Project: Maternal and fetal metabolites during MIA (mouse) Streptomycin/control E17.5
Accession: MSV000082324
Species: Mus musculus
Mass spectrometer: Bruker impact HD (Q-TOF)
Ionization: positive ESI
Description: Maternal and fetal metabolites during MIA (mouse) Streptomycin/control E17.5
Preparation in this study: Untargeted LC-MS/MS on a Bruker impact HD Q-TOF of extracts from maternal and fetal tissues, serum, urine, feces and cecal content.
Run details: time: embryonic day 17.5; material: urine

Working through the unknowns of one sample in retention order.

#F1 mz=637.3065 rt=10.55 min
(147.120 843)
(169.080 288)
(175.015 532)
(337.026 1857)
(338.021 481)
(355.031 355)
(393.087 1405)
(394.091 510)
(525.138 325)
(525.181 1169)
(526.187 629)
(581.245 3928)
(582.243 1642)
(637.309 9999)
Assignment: Tentative composition C33H51O8P2+.
Assigned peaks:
  m/z 175.015 C6H8O4P+
  m/z 393.087 C15H23O8P2+
  m/z 525.181 C25H35O8P2+
  m/z 581.245 C29H43O8P2+ loss of C4H8
  m/z 637.309 C33H51O8P2+ precursor
Structure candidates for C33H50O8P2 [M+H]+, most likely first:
  CC(C)(C)c1ccc(OP2(=O)OCC3(CO2)COP(=O)(Oc2ccc(C(C)(C)C)cc2C(C)(C)C)OC3)c(C(C)(C)C)c1: 0.29
  none of these: 0.71

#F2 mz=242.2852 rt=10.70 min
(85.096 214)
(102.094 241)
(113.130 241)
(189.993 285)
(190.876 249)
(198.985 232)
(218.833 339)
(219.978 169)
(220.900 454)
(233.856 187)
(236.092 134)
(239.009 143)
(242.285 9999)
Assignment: Tentative composition C16H36N+. A better scan would help confirm this.

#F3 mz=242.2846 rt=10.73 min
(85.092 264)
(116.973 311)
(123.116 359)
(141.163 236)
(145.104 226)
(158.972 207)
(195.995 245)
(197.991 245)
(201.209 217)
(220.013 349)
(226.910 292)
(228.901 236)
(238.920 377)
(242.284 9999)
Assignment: Tentative composition C16H36N+.

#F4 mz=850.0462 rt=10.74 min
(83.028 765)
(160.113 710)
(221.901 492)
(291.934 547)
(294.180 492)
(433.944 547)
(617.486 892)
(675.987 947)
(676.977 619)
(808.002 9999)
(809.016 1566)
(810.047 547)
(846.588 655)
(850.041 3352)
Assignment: Neutral losses: C3H6 to 808.002. No formula scored well. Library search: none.

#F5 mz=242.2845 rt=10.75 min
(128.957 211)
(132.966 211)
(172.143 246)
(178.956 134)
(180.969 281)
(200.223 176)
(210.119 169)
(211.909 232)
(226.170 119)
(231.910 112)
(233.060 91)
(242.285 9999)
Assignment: Tentative composition C16H36N+.

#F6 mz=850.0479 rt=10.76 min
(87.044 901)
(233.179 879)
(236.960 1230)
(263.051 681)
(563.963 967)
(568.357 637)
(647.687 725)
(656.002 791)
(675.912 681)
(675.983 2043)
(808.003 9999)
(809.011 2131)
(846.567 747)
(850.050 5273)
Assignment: Neutral losses: C3H6 to 808.003. No formula scored well. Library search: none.

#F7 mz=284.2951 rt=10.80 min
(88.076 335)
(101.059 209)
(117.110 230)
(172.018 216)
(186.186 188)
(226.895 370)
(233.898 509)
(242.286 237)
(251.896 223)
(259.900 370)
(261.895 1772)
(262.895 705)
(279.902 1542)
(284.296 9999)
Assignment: Tentative composition C18H38NO+.

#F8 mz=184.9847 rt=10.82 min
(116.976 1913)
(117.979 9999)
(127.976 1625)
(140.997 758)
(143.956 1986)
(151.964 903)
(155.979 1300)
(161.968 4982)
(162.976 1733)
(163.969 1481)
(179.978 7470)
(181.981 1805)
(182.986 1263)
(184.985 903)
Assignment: Reads as inorganic or metal-containing ion.

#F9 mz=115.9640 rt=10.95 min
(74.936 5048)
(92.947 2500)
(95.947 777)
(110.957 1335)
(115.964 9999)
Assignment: Reads as inorganic or metal-containing ion.

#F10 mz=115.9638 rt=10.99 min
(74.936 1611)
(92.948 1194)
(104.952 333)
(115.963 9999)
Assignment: Reads as inorganic or metal-containing ion. A better scan would help confirm this.

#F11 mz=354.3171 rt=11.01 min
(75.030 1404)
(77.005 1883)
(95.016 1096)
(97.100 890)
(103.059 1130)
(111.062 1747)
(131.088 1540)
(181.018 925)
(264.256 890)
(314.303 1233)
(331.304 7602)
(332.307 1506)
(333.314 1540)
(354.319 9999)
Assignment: No formula scored well. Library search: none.

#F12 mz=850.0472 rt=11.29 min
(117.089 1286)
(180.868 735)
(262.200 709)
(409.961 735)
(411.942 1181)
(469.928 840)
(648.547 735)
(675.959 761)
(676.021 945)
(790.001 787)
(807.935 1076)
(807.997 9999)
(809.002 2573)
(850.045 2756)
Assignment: Neutral losses: C3H6 to 807.997. No formula scored well. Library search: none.

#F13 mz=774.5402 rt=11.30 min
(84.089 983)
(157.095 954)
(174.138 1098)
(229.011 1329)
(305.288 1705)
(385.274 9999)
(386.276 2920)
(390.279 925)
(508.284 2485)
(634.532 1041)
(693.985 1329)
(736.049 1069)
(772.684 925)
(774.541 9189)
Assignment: Likely formula C45H76NO7P ([M+H]+, ion C45H77NO7P+). Likely class: Glycerophospholipids.
Assigned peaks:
  m/z 508.284 C27H43NO6P+
  m/z 634.532 C39H73NO3P+
  m/z 774.541 C45H77NO7P+ precursor

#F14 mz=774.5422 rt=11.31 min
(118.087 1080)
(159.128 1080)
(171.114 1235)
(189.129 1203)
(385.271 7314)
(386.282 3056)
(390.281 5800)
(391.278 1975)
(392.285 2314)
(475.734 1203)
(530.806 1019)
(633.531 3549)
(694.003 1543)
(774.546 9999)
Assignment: Probably PE O-40:8, C45H76NO7P, as [M+H]+.
Assigned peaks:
  m/z 118.087 C5H12NO2+
  m/z 189.129 C13H17O+
  m/z 385.271 C18H42O6P+
  m/z 633.531 C43H69O3+
  m/z 774.546 C45H77NO7P+ precursor

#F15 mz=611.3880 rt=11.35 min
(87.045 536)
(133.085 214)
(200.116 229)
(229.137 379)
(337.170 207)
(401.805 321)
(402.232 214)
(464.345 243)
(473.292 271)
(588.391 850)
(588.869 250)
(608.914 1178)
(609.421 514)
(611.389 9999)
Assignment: No formula scored well. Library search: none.

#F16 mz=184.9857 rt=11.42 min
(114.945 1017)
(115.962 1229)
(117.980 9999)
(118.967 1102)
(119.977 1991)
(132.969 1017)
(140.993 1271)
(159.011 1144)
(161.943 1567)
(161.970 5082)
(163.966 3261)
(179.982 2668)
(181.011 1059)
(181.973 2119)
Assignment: Reads as inorganic or metal-containing ion.

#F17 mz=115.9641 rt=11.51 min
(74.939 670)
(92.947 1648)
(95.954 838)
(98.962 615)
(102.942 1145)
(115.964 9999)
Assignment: Reads as inorganic or metal-containing ion.

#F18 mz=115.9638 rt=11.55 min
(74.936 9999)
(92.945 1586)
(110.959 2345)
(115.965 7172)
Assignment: Reads as inorganic or metal-containing ion. A better scan would help confirm this.

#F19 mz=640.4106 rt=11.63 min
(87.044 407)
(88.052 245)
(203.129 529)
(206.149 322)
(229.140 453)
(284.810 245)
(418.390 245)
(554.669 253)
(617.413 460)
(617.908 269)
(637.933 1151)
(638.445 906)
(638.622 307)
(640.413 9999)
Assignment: No formula scored well. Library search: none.

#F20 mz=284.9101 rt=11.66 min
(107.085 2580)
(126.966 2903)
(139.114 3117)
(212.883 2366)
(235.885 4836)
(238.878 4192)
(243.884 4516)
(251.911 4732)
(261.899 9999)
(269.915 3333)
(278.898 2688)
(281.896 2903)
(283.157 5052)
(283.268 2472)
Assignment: No formula scored well. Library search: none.

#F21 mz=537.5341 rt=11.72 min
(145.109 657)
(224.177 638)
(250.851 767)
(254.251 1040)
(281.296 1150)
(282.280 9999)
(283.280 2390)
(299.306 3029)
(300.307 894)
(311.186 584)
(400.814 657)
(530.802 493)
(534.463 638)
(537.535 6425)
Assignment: [M+H]+ of C34H68N2O2; a weak lead is N-[2-(hexadecanoylamino)ethyl]hexadecanamide, CCCCCCCCCCCCCCCC(=O)NCCNC(=O)CCCCCCCCCCCCCCC or something close to it. A better scan would help confirm this.
Assigned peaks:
  m/z 281.296 C18H37N2+
  m/z 282.280 C18H36NO+
  m/z 299.306 C18H39N2O+
  m/z 537.535 C34H69N2O2+ precursor
Structure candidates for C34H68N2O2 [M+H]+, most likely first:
  N-[2-(hexadecanoylamino)ethyl]hexadecanamide, CCCCCCCCCCCCCCCC(=O)NCCNC(=O)CCCCCCCCCCCCCCC: 0.70
  none of these: 0.30

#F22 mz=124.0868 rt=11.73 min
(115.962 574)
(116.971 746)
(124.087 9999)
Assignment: Ion formula C6H10N3+; adduct and structure open. A better scan would help confirm this.

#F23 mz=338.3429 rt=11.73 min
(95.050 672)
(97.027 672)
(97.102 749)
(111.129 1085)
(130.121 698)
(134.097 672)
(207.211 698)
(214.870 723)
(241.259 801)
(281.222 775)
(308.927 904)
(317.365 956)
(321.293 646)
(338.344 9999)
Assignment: Ion formula C22H44NO+; adduct and structure open. A better scan would help confirm this.

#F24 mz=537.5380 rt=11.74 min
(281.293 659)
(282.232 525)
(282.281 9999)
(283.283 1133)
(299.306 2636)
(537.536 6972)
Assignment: [M+H]+ of C34H68N2O2; a weak lead is N-[2-(hexadecanoylamino)ethyl]hexadecanamide, CCCCCCCCCCCCCCCC(=O)NCCNC(=O)CCCCCCCCCCCCCCC or something close to it. A better scan would help confirm this.
Assigned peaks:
  m/z 282.281 C18H36NO+
  m/z 299.306 C18H39N2O+
  m/z 537.536 C34H69N2O2+ precursor
Structure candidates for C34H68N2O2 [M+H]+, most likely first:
  N-[2-(hexadecanoylamino)ethyl]hexadecanamide, CCCCCCCCCCCCCCCC(=O)NCCNC(=O)CCCCCCCCCCCCCCC: 0.70
  none of these: 0.30

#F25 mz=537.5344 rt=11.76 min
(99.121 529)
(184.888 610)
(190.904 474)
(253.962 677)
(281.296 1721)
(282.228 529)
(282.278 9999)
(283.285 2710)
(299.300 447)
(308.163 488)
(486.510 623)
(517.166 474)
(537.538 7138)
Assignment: [M+H]+ of C34H68N2O2; probably N-[2-(hexadecanoylamino)ethyl]hexadecanamide, CCCCCCCCCCCCCCCC(=O)NCCNC(=O)CCCCCCCCCCCCCCC or a near isomer.
Assigned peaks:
  m/z 281.296 C18H37N2+
  m/z 282.278 C18H36NO+
  m/z 537.538 C34H69N2O2+ precursor
Structure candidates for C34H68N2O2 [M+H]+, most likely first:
  N-[2-(hexadecanoylamino)ethyl]hexadecanamide, CCCCCCCCCCCCCCCC(=O)NCCNC(=O)CCCCCCCCCCCCCCC: 0.70
  none of these: 0.30

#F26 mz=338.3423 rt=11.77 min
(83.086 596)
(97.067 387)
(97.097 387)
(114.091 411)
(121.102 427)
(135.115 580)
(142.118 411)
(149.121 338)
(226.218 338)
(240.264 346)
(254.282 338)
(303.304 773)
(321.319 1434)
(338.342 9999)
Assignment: Ion formula C22H44NO+; adduct and structure open.

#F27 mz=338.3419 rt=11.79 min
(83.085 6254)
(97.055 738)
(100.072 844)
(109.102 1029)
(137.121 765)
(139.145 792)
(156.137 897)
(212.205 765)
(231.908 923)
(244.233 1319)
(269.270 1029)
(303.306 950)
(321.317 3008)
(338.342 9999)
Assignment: Likely formula C22H43NO ([M+H]+, ion C22H44NO+).
Assigned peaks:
  m/z 83.085 C6H11+
  m/z 109.102 C8H13+
  m/z 303.306 C22H39+ loss of H2O + NH3
  m/z 321.317 C22H41O+ loss of NH3
  m/z 338.342 C22H44NO+ precursor

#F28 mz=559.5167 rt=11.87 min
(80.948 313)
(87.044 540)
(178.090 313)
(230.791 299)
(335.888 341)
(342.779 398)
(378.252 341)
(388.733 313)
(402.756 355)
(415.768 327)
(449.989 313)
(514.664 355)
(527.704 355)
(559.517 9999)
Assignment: Ion formula C34H68N2NaO2+; adduct and structure open. This ion alone may not settle the call.

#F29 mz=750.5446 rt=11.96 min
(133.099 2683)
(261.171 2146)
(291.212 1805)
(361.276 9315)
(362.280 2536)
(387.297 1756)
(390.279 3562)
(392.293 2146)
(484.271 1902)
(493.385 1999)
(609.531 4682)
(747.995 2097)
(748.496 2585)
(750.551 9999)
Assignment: Probably PE O-38:6, C43H76NO7P, as [M+H]+.
